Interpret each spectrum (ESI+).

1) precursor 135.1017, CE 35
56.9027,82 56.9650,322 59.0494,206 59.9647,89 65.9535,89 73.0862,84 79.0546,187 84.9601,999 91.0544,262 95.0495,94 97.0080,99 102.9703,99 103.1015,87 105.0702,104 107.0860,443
Best ion formula, uncertain: C6H15O3+. Much of the strong signal is not assigned to this ion. The spectrum may be mixed. Observed at 2.8 min.

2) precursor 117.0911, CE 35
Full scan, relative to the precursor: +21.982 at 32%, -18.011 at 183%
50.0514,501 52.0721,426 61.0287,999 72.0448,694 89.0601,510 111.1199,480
Likely formula C6H12O2 ([M+H]+, ion C6H13O2+). Much of the strong signal is not assigned to this ion. Observed at 2.8 min.

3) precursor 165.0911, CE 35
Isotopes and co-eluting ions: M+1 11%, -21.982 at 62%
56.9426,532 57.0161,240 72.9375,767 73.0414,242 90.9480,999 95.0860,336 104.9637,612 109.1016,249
Best ion formula, uncertain: C10H13O2+. Much of the strong signal is not assigned to this ion. Observed at 2.8 min.

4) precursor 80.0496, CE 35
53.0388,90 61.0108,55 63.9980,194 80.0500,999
Best ion formula, uncertain: C5H6N+. Observed at 2.8 min.

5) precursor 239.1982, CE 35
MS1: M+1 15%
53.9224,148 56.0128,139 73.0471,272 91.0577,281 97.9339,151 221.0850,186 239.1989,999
Likely siloxane background ion. Observed at 2.8 min.

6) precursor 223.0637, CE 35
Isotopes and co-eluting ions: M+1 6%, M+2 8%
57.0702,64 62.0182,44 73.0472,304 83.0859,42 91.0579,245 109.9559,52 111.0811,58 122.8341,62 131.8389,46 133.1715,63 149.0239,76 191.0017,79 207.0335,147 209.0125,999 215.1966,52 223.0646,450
Likely metal adduct ion. Observed at 2.8 min.

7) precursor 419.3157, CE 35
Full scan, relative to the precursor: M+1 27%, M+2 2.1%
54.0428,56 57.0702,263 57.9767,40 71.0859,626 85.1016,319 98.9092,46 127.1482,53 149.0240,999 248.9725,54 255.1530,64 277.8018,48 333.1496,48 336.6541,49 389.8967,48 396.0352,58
Candidate ion formulas, none certain: C26H43O4+ 0.85. The first would be C26H42O4 as [M+H]+. If C26H43O4+: peaks explained: 149.0240 C8H5O3+, 127.1482 C9H19+, 85.1016 C6H13+, 71.0859 C5H11+, 57.0702 C4H9+. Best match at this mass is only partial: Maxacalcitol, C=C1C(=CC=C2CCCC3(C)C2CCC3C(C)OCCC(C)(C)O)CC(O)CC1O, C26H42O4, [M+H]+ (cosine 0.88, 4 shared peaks). Observed at 2.8 min.

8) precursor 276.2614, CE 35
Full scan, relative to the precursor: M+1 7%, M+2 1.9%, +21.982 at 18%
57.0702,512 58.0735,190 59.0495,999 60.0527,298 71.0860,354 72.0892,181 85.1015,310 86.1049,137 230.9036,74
Likely formula C16H34O3 ([M+H]+, ion C16H35O3+). The selected precursor is its M+1 isotope peak. Observed at 2.8 min.

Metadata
Source: Vibrio cholerae
Acquired on: Thermo Fusion Orbitrap
Study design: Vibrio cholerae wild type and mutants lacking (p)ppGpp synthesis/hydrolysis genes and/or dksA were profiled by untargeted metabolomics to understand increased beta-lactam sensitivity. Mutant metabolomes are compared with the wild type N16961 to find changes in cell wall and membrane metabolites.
Method: rp pos
Material: bacterial cells
Strain: N16961 background
Sample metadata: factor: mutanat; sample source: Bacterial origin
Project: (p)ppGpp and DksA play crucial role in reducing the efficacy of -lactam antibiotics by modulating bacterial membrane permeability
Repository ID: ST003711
